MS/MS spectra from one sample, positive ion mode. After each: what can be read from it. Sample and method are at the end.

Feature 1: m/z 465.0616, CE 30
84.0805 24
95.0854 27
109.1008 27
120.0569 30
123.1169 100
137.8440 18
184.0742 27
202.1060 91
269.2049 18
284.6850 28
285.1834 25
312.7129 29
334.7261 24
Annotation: Small ions: 123.1169 C9H15+, 109.1008 C8H13+, 95.0854 C7H11+, 84.0805 C5H10N+. No formula scored well. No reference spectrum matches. The spectrum may be mixed. RT 221 s.

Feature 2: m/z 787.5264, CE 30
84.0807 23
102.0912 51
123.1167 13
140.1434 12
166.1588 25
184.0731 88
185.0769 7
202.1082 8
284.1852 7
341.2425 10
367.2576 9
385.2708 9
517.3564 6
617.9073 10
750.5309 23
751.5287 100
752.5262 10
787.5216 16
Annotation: Small ions: 166.1588 C11H20N+, 140.1434 C9H18N+, 123.1167 C9H15+, 102.0912 C5H12NO+, 84.0807 C5H10N+. No formula scored well. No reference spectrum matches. The spectrum may be mixed. RT 175 s.

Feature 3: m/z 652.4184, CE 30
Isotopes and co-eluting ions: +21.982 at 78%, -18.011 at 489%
70.2795 4
70.4410 4
85.7014 4
86.6232 4
94.7853 4
109.7969 3
167.3460 4
183.3283 4
184.0732 100 C5H15NO4P+
185.0770 8
186.0776 5
Annotation: Tentatively the lipid PC 24:1;O2 (C32H62NO10P, [M+H]+). (p = 0.57). RT 201 s.

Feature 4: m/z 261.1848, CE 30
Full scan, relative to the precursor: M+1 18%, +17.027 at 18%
63.9411 29
191.1070 100 C12H15O2+
202.0448 29
261.1838 53 C17H25O2+ (precursor)
Annotation: Ion formula probably C17H25O2+. (p = 0.89). RT 83 s.
Ranked candidates for C17H26O3 [M+H-H2O]+: 0.25 Paradol, CCCCCCCC(=O)CCc1ccc(O)c(OC)c1; 0.75 not listed

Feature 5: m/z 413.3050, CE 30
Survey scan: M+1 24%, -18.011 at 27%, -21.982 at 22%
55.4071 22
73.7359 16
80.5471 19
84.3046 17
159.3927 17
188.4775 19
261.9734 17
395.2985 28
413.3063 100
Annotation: Ion formula probably C27H41O3+. This ion alone may not settle the call. Some main peaks are unassigned, so the spectrum may be mixed. RT 180 s.

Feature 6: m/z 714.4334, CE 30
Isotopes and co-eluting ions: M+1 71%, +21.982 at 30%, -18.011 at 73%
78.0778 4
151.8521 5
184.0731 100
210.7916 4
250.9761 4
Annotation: Tentative formulas, best first: C37H65NO10P+, score 0.31. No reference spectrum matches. RT 174 s.

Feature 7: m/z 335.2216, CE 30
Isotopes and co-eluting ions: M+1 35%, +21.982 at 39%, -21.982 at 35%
50.5878 15
56.7923 14
92.4043 14
149.0229 100 C8H5O3+
184.5181 15
Annotation: Ion formula probably C20H31O4+. This scan alone may not settle the call. (p = 0.80). RT 233 s.

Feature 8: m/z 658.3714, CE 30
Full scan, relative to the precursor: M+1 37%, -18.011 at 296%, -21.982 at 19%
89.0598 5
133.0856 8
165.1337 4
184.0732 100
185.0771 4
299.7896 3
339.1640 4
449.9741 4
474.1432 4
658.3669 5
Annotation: Small ions: 133.0856 C6H13O3+, 89.0598 C4H9O2+. No formula scored well. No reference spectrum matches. RT 133 s.

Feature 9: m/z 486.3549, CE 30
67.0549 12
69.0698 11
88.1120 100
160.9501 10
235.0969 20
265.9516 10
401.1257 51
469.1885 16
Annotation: Small ions: 88.1120 C5H14N+, 69.0698 C5H9+. No formula scored well. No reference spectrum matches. The spectrum may be mixed. RT 126 s.

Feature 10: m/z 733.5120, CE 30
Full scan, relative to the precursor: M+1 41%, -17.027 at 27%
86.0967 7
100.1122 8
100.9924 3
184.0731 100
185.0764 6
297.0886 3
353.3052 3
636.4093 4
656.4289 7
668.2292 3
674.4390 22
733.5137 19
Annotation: Precursor loses C3H9N to 674.4390. Tentative formulas, best first: C38H74N2O9P+, score 0.82. The first would be C38H73N2O9P as [M+H]+. If C38H74N2O9P+: main product ions: 674.4390 C35H65NO9P+, 656.4289 C35H63NO8P+, 184.0731 C5H15NO4P+, 100.1122 C6H14N+, 86.0967 C5H12N+. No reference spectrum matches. RT 259 s.

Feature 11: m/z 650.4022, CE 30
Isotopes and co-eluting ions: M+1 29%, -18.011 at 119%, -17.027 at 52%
86.0965 4
168.0135 2
184.0730 100 C5H15NO4P+
475.4061 2
650.4044 6 C32H61NO10P+ (precursor)
Annotation: Likely the lipid PC 24:2;O2 (C32H61NO10P, [M]+). (p = 0.72). RT 180 s.

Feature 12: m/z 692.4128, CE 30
86.0964 4
184.0731 100 C5H15NO4P+
Annotation: Tentatively the lipid PC 26:3;O3 (C34H62NO11P, [M+H]+). (p = 0.56) The spectrum may be mixed. RT 134 s.

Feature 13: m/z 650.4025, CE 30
86.0962 3
102.0913 5 C5H12NO+
184.0730 100 C5H15NO4P+
650.4047 4 C32H61NO10P+ (precursor)
Annotation: Likely the lipid PC 24:2;O2 (C32H61NO10P, [M]+). (p = 0.90) The spectrum may be mixed. RT 230 s.

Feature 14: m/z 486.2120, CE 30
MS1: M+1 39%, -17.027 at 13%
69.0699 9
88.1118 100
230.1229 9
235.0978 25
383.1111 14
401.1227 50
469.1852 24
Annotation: Precursor loses NH3 to 469.1852. Small ions: 88.1118 C5H14N+, 69.0699 C5H9+. No formula scored well. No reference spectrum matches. RT 125 s.

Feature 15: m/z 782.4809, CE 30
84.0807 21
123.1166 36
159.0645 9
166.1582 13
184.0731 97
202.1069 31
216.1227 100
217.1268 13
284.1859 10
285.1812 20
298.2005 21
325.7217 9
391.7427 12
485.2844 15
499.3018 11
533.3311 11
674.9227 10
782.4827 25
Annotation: Small ions: 123.1166 C9H15+, 84.0807 C5H10N+. No formula scored well. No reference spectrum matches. The spectrum may be mixed. RT 246 s.

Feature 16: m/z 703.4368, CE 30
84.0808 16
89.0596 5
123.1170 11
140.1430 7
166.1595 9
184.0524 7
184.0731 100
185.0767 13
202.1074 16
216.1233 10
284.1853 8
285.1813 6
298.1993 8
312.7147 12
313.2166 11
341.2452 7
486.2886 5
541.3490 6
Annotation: Small ions: 140.1430 C9H18N+, 123.1170 C9H15+, 84.0808 C5H10N+. No formula scored well. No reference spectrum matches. The spectrum may be mixed. RT 194 s.

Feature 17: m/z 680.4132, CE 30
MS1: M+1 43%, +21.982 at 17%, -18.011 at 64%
86.0954 2
89.9785 2
91.9272 3
115.0678 3
125.0004 2
184.0522 6
184.0731 100 C5H15NO4P+
497.3248 3
644.4013 3
Annotation: Ion formula probably C33H63NO11P+. This ion alone may not settle the call. (p = 0.70). RT 154 s.

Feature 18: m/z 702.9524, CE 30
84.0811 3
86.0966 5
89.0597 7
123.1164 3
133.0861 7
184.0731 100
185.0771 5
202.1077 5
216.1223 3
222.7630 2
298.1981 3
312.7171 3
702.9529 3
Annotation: Small ions: 133.0861 C6H13O3+, 89.0597 C4H9O2+. No formula scored well. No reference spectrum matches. The spectrum may be mixed. RT 195 s.

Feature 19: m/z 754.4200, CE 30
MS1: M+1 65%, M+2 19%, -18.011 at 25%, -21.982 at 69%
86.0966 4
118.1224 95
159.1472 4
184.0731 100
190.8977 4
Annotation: Small ions: 118.1224 C6H16NO+. No formula scored well. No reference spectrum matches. RT 224 s.

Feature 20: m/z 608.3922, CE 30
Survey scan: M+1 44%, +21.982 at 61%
69.0696 2
86.0957 3
184.0731 100 C5H15NO4P+
185.0767 4
517.4627 2
608.3902 3 C30H59NO9P+ (precursor)
Annotation: Ion formula probably C30H59NO9P+. Likely class: Glycerophospholipids. (p = 0.72). RT 169 s.

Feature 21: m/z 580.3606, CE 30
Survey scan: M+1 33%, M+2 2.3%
184.0732 100 C5H15NO4P+
580.3680 5
Annotation: Likely formula C28H54NO9P ([M+H]+, ion C28H55NO9P+). Likely class: Glycerophospholipids. (p = 0.90). RT 153 s.

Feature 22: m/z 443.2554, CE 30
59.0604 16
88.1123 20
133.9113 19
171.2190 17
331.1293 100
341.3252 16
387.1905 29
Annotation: Small ions: 88.1123 C5H14N+, 59.0604 C2H7N2+. No formula scored well. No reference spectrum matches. The spectrum may be mixed. RT 142 s.

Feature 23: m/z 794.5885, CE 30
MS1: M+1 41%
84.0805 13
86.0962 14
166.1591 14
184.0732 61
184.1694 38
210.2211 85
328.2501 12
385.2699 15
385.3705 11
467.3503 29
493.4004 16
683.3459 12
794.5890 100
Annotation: Small ions: 166.1591 C11H20N+, 86.0962 C5H12N+, 84.0805 C5H10N+. No formula scored well. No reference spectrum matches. RT 89 s.

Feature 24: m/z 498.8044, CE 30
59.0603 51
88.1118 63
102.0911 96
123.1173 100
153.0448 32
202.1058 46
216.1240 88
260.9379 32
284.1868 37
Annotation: Reads as multiply charged ion. This ion alone may not settle the call. (p = 0.90) The spectrum may be mixed. RT 203 s.

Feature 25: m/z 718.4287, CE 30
86.0967 5 C5H12N+
102.0913 4
125.0001 2
184.0522 4
184.0732 100 C5H15NO4P+
202.1074 6 C9H16NO4+
330.7065 2
577.2592 2
Annotation: Likely the lipid PC 28:4;O3 (C36H64NO11P, [M+H]+). (p = 0.71) The spectrum may be mixed. RT 159 s.

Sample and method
Organism or sample type: Caenorhabditis elegans
Instrument: Thermo Orbitrap ID-X Tribrid
Time: day 1 adult
Method: positive mode lipidomics, C18
Medium: NGM plates with OP50, 51 mM NaCl
Genotype: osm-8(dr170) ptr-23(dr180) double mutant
Material: whole worms (day 1 adults)
Run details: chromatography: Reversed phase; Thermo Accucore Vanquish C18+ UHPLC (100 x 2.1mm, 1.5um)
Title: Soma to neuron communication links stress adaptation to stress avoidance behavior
